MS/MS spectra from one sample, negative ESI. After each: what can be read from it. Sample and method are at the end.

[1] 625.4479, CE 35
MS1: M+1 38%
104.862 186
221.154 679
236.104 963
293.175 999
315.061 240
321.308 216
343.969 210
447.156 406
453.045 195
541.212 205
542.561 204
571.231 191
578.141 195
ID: Ion formula probably C36H63O8-. The selected precursor is its M+2 isotope peak. Estimated probability 0.57. Eluted at 90 s.

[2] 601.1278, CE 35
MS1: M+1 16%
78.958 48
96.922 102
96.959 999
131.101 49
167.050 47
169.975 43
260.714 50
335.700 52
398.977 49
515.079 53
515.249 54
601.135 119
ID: Reads as inorganic or metal-containing ion. Estimated probability 0.65. Eluted at 96 s.

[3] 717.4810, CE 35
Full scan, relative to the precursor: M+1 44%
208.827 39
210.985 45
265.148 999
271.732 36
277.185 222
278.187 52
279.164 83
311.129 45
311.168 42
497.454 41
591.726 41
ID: Candidate ion formulas, none certain: C37H70N2O9P- 0.09. Eluted at 106 s.

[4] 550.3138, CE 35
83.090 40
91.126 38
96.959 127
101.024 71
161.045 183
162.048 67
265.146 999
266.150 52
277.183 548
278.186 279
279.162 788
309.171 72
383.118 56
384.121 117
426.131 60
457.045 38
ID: Candidate ion formulas, none certain: C26H49NO9P- 0.57; C33H44NO6- 0.11. If right, neutral C26H50NO9P, [M-H]-. The spectrum may be mixed. Eluted at 107 s.

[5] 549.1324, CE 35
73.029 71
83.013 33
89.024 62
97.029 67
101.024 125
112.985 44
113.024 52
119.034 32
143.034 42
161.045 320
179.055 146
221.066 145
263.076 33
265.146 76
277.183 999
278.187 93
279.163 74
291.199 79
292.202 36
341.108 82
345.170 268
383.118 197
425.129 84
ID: No confident match or formula. The spectrum may be mixed. Eluted at 108 s.

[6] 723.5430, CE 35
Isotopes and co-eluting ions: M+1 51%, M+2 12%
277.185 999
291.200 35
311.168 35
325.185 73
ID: Candidate ion formulas, none certain: C41H76N2O6P- 0.27. Eluted at 112 s.

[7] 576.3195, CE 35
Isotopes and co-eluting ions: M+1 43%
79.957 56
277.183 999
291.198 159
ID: Candidate ion formulas, none certain: C28H52NO7P2- 0.29. Eluted at 113 s.

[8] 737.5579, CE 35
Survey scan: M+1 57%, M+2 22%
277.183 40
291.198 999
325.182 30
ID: Candidate ion formulas, none certain: C42H78N2O6P- 0.11. Eluted at 113 s.

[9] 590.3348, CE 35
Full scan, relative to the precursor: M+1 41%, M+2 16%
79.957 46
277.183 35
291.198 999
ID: Candidate ion formulas, none certain: C29H54NO7P2- 0.35; C29H52NO9S- 0.12. Eluted at 115 s.

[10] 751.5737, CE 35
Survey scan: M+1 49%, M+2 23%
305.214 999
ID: Candidate ion formulas, none certain: C44H79O9- 0.25. Eluted at 118 s.

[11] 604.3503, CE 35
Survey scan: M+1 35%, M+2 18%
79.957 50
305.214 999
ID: Candidate ion formulas, none certain: C30H56NO7P2- 0.38. Eluted at 123 s.

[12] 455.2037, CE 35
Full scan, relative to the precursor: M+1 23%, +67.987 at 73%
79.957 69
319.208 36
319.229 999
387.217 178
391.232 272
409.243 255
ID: Ion formula probably C24H32NaO7-. Another ion of the same compound would help confirm this. Estimated probability 0.65. Eluted at 125 s.

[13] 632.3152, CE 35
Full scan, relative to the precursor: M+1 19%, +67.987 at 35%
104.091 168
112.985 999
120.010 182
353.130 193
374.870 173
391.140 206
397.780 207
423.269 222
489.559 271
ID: Ion formula probably C28H52NNaO11P-. Another ion of the same compound would help confirm this. Estimated probability 0.77. Eluted at 137 s.

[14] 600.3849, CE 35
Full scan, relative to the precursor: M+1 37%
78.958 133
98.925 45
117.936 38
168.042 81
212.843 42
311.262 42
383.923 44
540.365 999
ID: Precursor loses C2H4O2 to 540.365. Candidate ion formulas, none certain: C28H59NO10P- 0.27. Eluted at 160 s.

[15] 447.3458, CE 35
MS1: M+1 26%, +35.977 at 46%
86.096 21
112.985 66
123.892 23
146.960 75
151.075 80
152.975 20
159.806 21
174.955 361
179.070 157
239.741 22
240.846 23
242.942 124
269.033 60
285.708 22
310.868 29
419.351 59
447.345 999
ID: Precursor loses CO to 419.351. Eluted at 202 s.

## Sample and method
Sample origin: Homo sapiens
Mass spectrometer: Obitrap ID-X Tribrid
Study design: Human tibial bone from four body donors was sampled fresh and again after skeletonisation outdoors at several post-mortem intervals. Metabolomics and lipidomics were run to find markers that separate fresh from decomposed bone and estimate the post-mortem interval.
Decomposition stage: Fresh
Method: HILIC, negative ESI, metabolomics
Material: tibial bone
Time: 2-10 days (fresh, pre-placement)
Clinical group: deceased body donor
Project: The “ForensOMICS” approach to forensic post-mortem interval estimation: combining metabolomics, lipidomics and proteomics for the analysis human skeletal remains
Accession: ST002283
